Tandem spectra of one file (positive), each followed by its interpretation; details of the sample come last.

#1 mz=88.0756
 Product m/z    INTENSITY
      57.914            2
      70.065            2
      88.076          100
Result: Precursor loses H2O to 70.065. Ion C4H10NO+, likely [M+H]+ of C4H9NO; structure open. This scan alone may not settle the call. Estimated probability 0.79.
Structure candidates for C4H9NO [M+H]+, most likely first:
  2-(1-Aziridinyl)ethanol, OCCN1CC1 0.20
  (1-methylaziridin-2-yl)methanol, CN1CC1CO 0.07
  3-aminobut-3-en-2-ol, C=C(N)C(C)O 0.06
  none of these 0.67

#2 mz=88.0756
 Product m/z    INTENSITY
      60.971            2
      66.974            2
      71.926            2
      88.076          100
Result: Ion formula C4H10NO+; adduct and structure open. This scan alone may not settle the call.

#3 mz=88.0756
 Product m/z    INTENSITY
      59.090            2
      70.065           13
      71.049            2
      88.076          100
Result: Precursor loses NH3 to 71.049, H2O to 70.065. Ion C4H10NO+, likely [M+H]+ of C4H9NO; structure open. Estimated probability 0.88.
Structure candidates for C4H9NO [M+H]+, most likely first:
  2-methylazetidin-2-ol, CC1(O)CCN1 0.18
  3-aminobut-3-en-2-ol, C=C(N)C(C)O 0.13
  3-amino-2-methylprop-2-en-1-ol, CC(=CN)CO 0.12
  2-(1-Aziridinyl)ethanol, OCCN1CC1 0.07
  none of these 0.50

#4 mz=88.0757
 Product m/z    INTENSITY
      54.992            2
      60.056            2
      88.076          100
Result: Ion formula C4H10NO+; adduct and structure open. This scan alone may not settle the call.

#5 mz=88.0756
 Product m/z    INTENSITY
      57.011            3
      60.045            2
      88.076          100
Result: Precursor loses C2H4 to 60.045. Ion formula C4H10NO+; adduct and structure open. This scan alone may not settle the call.

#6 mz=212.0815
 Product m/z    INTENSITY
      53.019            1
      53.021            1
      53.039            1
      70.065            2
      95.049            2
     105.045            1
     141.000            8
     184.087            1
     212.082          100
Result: Precursor loses CO to 184.087. Ion C12H10N3O+, likely [M+H]+ of C12H9N3O; structure open.

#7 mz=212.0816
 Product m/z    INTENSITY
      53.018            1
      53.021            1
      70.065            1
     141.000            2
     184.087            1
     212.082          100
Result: Precursor loses CO to 184.087. Ion formula C12H10N3O+; adduct and structure open. This scan alone may not settle the call.

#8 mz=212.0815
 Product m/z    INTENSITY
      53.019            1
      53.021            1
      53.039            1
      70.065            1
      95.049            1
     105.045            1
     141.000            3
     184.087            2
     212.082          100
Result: Precursor loses CO to 184.087. Ion formula C12H10N3O+; adduct and structure open. This scan alone may not settle the call.

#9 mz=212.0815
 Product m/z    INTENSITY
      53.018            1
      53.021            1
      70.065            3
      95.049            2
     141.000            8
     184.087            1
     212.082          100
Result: Precursor loses CO to 184.087. Ion formula C12H10N3O+; adduct and structure open. This scan alone may not settle the call.

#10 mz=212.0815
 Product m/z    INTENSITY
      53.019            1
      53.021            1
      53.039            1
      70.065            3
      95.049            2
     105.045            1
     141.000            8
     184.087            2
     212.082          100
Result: Precursor loses CO to 184.087. Ion C12H10N3O+, likely [M+H]+ of C12H9N3O; structure open.

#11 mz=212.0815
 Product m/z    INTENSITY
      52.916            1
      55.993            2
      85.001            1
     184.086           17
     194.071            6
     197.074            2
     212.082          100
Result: Precursor loses H2O to 194.071, CO to 184.086. Ion C12H10N3O+, likely [M+H]+ of C12H9N3O; structure open. Estimated probability 0.79.
Structure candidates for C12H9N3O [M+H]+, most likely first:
  3-(1H-imidazol-5-ylmethylidene)-1H-indol-2-one, O=C1Nc2ccccc2C1=Cc1cnc[nH]1 0.09
  N-(3H-pyrido[3,4-b]indol-1-yl)formamide, O=CNC1=NCC=C2C1=Nc1ccccc12 0.09
  Oc1cccc(-c2cn3ccncc3n2)c1 (in silico) 0.06
  none of these 0.76

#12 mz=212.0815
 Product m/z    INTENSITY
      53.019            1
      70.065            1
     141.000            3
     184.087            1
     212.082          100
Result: Precursor loses CO to 184.087. Ion formula C12H10N3O+; adduct and structure open. This scan alone may not settle the call.

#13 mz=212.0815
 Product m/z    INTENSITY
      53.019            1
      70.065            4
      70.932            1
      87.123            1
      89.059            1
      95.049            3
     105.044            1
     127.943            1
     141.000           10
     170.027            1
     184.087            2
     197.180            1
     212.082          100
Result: Precursor loses CO to 184.087. Ion formula C12H10N3O+; adduct and structure open. This scan alone may not settle the call.

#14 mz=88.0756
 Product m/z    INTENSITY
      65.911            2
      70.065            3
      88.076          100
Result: Precursor loses H2O to 70.065. Ion formula C4H10NO+; adduct and structure open. This scan alone may not settle the call. Estimated probability 0.97.
Structure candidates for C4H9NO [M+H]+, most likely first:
  1-amino-2-methylprop-2-en-1-ol, C=C(C)C(N)O 0.16
  3-aminobut-1-en-2-ol, C=C(O)C(C)N 0.13
  2-aminobut-3-en-2-ol, C=CC(C)(N)O 0.10
  1-imino-2-methylpropan-2-ol, CC(C)(O)C=N 0.08
  none of these 0.53

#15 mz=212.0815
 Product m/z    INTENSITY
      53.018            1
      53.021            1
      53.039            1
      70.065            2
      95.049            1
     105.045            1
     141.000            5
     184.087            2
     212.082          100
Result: Precursor loses CO to 184.087. Ion C12H10N3O+, likely [M+H]+ of C12H9N3O; structure open.
